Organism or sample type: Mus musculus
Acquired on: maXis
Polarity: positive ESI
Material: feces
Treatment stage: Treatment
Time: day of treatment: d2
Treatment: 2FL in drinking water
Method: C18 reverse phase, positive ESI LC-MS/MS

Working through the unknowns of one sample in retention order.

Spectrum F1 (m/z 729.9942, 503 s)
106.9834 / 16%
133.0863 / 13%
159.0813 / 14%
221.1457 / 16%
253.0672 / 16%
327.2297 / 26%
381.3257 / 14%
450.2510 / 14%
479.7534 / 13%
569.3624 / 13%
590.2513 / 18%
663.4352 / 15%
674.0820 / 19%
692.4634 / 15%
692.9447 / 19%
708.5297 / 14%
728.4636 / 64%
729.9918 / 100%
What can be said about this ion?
Small ions: 133.0863 C6H13O3+. Possible markers: 133.0863 (polyethylene glycol unit).

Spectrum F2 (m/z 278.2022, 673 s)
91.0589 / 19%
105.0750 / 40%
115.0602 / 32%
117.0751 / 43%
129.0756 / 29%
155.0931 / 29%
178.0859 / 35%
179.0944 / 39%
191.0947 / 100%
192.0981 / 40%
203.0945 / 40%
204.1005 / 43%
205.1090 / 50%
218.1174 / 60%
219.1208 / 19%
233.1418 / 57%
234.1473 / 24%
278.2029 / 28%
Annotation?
Unassigned.

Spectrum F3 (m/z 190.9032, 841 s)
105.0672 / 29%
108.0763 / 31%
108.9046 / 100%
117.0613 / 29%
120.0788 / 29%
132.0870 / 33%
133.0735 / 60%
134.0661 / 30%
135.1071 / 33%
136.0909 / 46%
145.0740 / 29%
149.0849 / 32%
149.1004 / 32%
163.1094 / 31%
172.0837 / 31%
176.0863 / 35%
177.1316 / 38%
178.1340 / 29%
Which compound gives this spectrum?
Unassigned.
